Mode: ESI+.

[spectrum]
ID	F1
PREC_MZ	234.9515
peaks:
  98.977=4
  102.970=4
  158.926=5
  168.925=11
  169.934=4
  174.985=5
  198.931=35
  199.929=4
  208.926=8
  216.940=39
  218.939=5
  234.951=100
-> Likely inorganic or metal-containing ion. RT = 62 s

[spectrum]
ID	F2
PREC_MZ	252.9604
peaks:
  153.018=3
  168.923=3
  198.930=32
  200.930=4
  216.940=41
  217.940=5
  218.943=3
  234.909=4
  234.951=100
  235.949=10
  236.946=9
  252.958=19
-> Likely inorganic or metal-containing ion. RT = 82 s

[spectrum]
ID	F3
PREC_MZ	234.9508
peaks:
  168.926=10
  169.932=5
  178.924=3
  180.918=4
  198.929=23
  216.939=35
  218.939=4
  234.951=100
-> Likely inorganic or metal-containing ion. RT = 95 s

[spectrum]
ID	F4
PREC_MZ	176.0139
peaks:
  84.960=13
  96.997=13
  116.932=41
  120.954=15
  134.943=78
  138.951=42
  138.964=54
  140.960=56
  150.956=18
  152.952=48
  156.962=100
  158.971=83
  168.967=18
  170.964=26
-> Likely inorganic or metal-containing ion. RT = 109 s

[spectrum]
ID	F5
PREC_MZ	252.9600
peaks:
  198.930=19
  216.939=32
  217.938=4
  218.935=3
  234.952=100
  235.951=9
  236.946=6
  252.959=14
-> Likely inorganic or metal-containing ion. RT = 112 s

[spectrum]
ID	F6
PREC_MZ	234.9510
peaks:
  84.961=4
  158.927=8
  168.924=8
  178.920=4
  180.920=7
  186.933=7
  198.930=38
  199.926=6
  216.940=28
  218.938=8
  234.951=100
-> Likely inorganic or metal-containing ion. RT = 126 s

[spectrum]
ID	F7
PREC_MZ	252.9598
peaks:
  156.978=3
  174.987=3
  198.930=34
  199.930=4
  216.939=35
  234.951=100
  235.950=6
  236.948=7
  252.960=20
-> Likely inorganic or metal-containing ion. RT = 146 s

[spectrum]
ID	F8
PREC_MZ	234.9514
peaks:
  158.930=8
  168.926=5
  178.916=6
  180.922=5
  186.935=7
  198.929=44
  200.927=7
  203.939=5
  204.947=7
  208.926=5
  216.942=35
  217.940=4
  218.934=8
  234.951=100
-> Likely inorganic or metal-containing ion. RT = 155 s

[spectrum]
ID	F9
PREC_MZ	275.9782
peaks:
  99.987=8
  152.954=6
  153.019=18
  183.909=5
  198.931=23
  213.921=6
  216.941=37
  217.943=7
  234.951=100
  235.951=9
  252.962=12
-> Likely inorganic or metal-containing ion. RT = 183 s

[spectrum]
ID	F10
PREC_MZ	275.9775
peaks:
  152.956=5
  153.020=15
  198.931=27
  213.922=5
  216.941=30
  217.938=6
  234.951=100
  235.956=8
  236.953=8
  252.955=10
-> Likely inorganic or metal-containing ion. RT = 186 s

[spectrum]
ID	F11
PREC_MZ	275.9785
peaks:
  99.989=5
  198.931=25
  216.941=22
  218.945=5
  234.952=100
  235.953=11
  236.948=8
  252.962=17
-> Likely inorganic or metal-containing ion. RT = 192 s

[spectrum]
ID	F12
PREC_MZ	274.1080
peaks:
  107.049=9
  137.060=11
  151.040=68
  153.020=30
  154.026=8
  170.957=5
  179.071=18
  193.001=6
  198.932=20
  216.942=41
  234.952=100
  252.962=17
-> Composition C15H16NO4+; not identified further. Much of the strong signal is not assigned to this ion. RT = 203 s

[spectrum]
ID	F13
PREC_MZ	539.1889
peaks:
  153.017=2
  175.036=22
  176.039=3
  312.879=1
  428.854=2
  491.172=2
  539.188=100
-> Tentative composition C27H32NaO10+. RT = 227 s.
Peak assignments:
- m/z 539.188 C27H32NaO10+ precursor
- m/z 491.172 C26H28NaO8+
- m/z 175.036 C8H8NaO3+
- m/z 153.017 C5H6NaO4+
Structure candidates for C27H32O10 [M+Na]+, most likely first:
- 0.29 COc1cc(C(O)C(CO)Oc2ccc(C(O)C(CO)c3ccc(O)c(OC)c3)cc2OC)ccc1O
- 0.71 not listed

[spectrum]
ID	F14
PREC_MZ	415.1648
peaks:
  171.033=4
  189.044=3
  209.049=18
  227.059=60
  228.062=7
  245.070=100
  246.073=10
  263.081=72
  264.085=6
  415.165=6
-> Ranked ion formulas (unconfirmed): C17H27N4O6S+, score 0.09. RT = 255 s

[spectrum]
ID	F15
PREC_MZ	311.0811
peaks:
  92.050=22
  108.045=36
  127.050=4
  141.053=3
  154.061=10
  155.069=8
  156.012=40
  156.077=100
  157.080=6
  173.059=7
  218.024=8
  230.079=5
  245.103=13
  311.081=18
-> [M+H]+ of C12H14N4O4S, probably Sulfadimethoxine, COc1cc(NS(=O)(=O)c2ccc(N)cc2)nc(OC)n1. RT = 272 s.
Peak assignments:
- m/z 311.081 C12H15N4O4S+ precursor
- m/z 245.103 C12H13N4O2+
- m/z 218.024 C6H8N3O4S+ (*S(=O)(=O)Nc1cc(OC)nc(OC)n1)
- m/z 156.077 C6H10N3O2+ (*Nc1cc(OC)nc(OC)n1)
- m/z 156.012 C6H6NO2S+ (*S(=O)(=O)c1ccc(N)cc1)
- m/z 154.061 C6H8N3O2+ (*Nc1cc(OC)nc(OC)n1)
- m/z 108.045 C6H6NO+
- m/z 92.050 C6H6N+ (*c1ccc(N)cc1)
Structure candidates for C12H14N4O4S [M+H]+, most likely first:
- 0.79 Sulfadimethoxine, COc1cc(NS(=O)(=O)c2ccc(N)cc2)nc(OC)n1
- 0.09 sulphamoprine, COc1cc(OC)nc(NS(=O)(=O)c2ccc(N)cc2)n1
- 0.05 Sulfadoxine, COc1ncnc(NS(=O)(=O)c2ccc(N)cc2)c1OC
- 0.07 not listed

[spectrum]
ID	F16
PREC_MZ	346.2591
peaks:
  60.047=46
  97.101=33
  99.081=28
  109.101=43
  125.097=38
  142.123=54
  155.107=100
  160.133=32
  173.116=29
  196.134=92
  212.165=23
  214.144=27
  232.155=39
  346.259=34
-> Ion C18H36NO5+, likely [M+H]+ of C18H35NO5; structure open. RT = 277 s.
Peak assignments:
- m/z 346.259 C18H36NO5+ precursor
- m/z 232.155 C11H22NO4+
- m/z 214.144 C11H20NO3+
- m/z 212.165 C12H22NO2+
- m/z 160.133 C8H18NO2+
- m/z 155.107 C9H15O2+
- m/z 142.123 C8H16NO+
- m/z 125.097 C8H13O+
- m/z 109.101 C8H13+
- m/z 99.081 C6H11O+
- m/z 97.101 C7H13+

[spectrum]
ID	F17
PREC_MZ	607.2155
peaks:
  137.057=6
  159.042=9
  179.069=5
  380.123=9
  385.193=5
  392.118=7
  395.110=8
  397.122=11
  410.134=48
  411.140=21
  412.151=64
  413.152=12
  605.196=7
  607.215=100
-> Tentative composition C31H36NaO11+. RT = 287 s.
Peak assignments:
- m/z 607.215 C31H36NaO11+ precursor
- m/z 395.110 C20H20NaO7+
- m/z 380.123 C20H21NaO6+•
- m/z 159.042 C8H8NaO2+
- m/z 137.057 C6H10NaO2+
Structure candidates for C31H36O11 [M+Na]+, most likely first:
- 0.14 buddlenol B, COc1cc(C(O)C(CO)Oc2c(OC)cc(C3Oc4c(OC)cc(C=CCO)cc4C3CO)cc2OC)ccc1O
- 0.08 Hedyotol C, COc1cc(C(O)C(CO)Oc2c(OC)cc(C3OCC4C(c5ccc(O)c(OC)c5)OCC34)cc2OC)ccc1O
- 0.06 COc1cc(C(O)C(OC)Oc2c(OC)cc(C3OCC4C(c5ccc(O)c(OC)c5)OCC34)cc2OC)ccc1O
- 0.04 Ficusesquilignan A, COc1cc(C(O)C(CO)Oc2ccc(C3OCC4C(c5cc(OC)c(O)c(OC)c5)OCC34)cc2OC)ccc1O
- 0.04 COc1cc(C(O)C(CO)Oc2c(OC)cc(C3OC(c4ccc(O)c(OC)c4)C4COCC34)cc2OC)ccc1O
- 0.64 not listed

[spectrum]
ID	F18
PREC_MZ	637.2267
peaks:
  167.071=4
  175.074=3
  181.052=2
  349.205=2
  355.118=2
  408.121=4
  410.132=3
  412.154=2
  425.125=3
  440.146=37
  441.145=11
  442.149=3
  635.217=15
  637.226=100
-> Tentative composition C32H38NaO12+. RT = 296 s.
Peak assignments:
- m/z 637.226 C32H38NaO12+ precursor
- m/z 425.125 C23H21O8+
- m/z 355.118 C20H19O6+
- m/z 175.074 C9H12NaO2+
- m/z 167.071 C9H11O3+
Structure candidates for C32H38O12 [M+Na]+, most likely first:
- 0.13 COc1cc(C(O)C(CO)Oc2c(OC)cc(C3OC(c4cc(OC)c(O)c(OC)c4)C4COCC34)cc2OC)ccc1O
- 0.10 buddlenol C, COc1cc(C(O)C(CO)Oc2c(OC)cc(C3OCC4C(c5cc(OC)c(O)c(OC)c5)OCC34)cc2OC)ccc1O
- 0.08 COc1cc(C2OCC3C(c4cc(OC)c(OC(CO)C(O)c5cccc(O)c5OC)c(OC)c4)OCC23)cc(OC)c1O
- 0.05 COc1cc(C(O)C(OC)Oc2c(OC)cc(C3OCC4C(c5cc(OC)c(O)c(OC)c5)OCC34)cc2OC)ccc1O
- 0.05 COc1ccc(C(O)C(CO)Oc2c(OC)cc(C3OCC4C(c5cc(OC)c(O)c(OC)c5)OCC34)cc2OC)cc1O
- 0.59 not listed

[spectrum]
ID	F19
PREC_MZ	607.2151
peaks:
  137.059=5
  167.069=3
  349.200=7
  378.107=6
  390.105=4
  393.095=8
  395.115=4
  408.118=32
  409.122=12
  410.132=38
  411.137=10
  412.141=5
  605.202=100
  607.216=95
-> Composition C31H36NaO11+; not identified further. RT = 299 s

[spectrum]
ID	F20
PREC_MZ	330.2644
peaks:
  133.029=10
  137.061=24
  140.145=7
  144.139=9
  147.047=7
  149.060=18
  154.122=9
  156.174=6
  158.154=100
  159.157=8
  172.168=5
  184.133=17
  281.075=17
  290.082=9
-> Ion C18H36NO4+, likely [M+H]+ of C18H35NO4; structure open. RT = 301 s.
Peak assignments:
- m/z 184.133 C10H18NO2+
- m/z 158.154 C9H20NO+
- m/z 154.122 C9H16NO+
- m/z 149.060 C9H9O2+
- m/z 144.139 C8H18NO+
- m/z 137.061 C8H9O2+

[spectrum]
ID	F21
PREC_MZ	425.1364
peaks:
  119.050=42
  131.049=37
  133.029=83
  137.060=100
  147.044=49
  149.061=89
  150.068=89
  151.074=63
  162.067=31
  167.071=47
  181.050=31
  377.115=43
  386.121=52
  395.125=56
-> Losses from the precursor: CH2O to 395.125. RT = 302 s

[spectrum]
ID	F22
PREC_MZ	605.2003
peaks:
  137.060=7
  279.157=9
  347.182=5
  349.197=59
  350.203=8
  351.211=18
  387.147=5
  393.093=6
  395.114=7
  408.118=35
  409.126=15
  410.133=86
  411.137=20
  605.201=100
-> Tentatively buddlenol A, COc1cc(C(O)C(CO)Oc2c(OC)cc(C3Oc4c(OC)cc(C=CC=O)cc4C3CO)cc2OC)ccc1O or a related isomer (C31H34O11, [M+Na]+). A better scan would help confirm this. RT = 303 s.
Peak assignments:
- m/z 605.201 C31H34NaO11+ precursor
- m/z 410.133 C21H23NaO7+•
- m/z 408.118 C21H21NaO7+•
- m/z 395.114 C22H19O7+
- m/z 393.093 C20H18NaO7+
- m/z 387.147 C21H23O7+
- m/z 279.157 C14H24NaO4+
- m/z 137.060 C8H9O2+
Structure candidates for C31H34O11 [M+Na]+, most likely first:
- 0.36 buddlenol A, COc1cc(C(O)C(CO)Oc2c(OC)cc(C3Oc4c(OC)cc(C=CC=O)cc4C3CO)cc2OC)ccc1O
- 0.64 not listed

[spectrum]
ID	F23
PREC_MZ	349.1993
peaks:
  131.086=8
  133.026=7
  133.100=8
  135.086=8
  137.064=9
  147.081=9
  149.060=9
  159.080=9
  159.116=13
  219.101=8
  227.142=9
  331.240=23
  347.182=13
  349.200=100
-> Tentative composition C18H30NaO5+. This spectrum alone may not be enough to confirm it. RT = 303 s

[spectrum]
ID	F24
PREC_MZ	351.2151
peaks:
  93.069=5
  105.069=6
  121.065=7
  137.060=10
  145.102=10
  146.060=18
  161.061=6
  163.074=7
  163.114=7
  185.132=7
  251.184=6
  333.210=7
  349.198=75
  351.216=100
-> Tentative composition C18H32NaO5+. This spectrum alone may not be enough to confirm it. RT = 310 s

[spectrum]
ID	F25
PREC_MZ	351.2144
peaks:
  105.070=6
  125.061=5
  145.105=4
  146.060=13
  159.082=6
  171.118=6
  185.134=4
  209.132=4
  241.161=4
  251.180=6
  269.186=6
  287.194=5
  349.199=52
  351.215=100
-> Fragments with one fitting formula: 171.118 C13H15+, 105.070 C8H9+. RT = 312 s

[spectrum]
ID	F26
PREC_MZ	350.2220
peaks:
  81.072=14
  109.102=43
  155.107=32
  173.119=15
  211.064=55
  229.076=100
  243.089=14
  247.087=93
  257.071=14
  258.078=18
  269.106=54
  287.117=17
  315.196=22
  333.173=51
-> Fragments with one fitting formula: 109.102 C8H13+. RT = 316 s

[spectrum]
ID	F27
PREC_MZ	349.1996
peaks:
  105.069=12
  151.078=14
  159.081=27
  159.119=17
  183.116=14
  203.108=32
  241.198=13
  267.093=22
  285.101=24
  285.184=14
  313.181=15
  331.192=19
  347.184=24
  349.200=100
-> Tentative composition C20H29O5+. RT = 327 s

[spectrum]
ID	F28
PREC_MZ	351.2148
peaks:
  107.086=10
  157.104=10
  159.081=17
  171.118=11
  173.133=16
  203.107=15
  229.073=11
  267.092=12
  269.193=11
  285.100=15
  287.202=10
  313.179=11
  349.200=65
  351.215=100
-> Tentative composition C20H31O5+. This spectrum alone may not be enough to confirm it. RT = 328 s

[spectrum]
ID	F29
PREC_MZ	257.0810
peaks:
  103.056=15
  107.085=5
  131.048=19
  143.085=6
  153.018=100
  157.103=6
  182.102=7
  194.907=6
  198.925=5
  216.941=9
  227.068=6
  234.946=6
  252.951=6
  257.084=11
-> Ion C15H13O4+, likely [M+H]+ of C15H12O4; structure open. A better scan would help confirm this. RT = 348 s.
Peak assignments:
- m/z 257.084 C15H13O4+ precursor
- m/z 153.018 C7H5O4+
- m/z 143.085 C11H11+
Structure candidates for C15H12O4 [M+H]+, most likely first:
- 0.11 O=C1CC(=C2C=CCC=C2)Oc2cc(O)cc(O)c21 (in silico)
- 0.07 O=C1C=C(O)CC(=O)C1=C(O)C=Cc1ccccc1 (in silico)
- 0.82 not listed

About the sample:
Organism: Mus musculus
Mass spectrometer: maXis
Preparation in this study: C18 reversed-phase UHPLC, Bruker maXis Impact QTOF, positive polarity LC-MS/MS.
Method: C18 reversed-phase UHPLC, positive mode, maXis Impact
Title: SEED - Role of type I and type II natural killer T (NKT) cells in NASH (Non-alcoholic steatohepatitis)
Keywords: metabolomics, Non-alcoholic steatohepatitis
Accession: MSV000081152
